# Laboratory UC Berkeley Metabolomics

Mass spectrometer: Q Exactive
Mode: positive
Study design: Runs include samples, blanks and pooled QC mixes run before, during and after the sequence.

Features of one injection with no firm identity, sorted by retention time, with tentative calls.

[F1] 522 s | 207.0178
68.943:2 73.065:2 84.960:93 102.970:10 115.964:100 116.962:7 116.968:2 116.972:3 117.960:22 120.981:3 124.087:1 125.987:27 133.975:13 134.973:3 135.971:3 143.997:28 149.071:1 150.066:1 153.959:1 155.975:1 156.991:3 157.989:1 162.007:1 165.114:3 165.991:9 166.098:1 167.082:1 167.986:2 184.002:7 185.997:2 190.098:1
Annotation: Likely inorganic or metal-containing ion. Estimated probability 0.80.

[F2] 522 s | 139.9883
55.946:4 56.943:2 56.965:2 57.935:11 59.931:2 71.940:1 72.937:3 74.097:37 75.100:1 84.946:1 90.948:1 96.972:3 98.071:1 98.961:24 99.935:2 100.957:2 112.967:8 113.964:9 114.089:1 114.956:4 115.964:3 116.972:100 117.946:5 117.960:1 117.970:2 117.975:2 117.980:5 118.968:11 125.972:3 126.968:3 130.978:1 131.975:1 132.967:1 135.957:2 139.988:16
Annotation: Likely inorganic or metal-containing ion. Estimated probability 0.80.

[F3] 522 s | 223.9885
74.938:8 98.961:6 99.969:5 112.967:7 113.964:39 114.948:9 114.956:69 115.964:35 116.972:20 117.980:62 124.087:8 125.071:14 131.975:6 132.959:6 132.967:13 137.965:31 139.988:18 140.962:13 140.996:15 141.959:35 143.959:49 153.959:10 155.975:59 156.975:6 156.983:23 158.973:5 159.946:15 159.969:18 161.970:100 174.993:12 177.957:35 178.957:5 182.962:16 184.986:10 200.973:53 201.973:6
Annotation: Likely inorganic or metal-containing ion. Estimated probability 0.80.

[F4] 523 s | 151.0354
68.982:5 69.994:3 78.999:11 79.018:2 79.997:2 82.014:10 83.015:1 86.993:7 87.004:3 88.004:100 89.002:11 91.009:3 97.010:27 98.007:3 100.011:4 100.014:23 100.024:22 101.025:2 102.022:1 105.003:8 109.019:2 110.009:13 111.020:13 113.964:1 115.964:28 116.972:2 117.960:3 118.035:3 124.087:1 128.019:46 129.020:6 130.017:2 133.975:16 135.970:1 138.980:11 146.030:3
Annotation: Likely magnesium adduct ion: MgC5H7N2O2+. A better scan would help confirm this. Estimated probability 0.77.

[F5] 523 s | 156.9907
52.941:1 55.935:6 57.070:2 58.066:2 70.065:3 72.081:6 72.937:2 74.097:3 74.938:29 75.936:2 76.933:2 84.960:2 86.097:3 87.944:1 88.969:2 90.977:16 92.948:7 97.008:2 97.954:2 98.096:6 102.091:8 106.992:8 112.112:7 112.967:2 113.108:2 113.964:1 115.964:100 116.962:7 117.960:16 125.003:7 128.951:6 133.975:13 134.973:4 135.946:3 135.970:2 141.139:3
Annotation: Likely inorganic or metal-containing ion. A better scan would help confirm this. Estimated probability 0.78.

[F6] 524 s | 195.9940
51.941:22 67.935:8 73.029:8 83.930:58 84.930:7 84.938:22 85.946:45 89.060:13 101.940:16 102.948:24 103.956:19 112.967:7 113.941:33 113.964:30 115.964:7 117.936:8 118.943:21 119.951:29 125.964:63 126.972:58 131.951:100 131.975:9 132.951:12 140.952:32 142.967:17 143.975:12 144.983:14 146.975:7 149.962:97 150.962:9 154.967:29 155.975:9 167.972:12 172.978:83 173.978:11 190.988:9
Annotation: Likely inorganic or metal-containing ion. Estimated probability 0.80.

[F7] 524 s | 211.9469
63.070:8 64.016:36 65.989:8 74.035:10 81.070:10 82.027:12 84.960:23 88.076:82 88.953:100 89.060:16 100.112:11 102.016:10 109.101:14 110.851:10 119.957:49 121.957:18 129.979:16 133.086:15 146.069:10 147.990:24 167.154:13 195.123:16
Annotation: No confident formula. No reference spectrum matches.

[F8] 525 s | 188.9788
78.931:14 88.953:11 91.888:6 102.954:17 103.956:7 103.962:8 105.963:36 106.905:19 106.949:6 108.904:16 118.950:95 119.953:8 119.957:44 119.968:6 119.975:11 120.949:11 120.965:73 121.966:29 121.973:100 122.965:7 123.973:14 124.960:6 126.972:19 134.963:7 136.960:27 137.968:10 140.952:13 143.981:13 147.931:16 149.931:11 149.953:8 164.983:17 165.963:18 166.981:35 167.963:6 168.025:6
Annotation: Likely inorganic or metal-containing ion. Estimated probability 0.80.
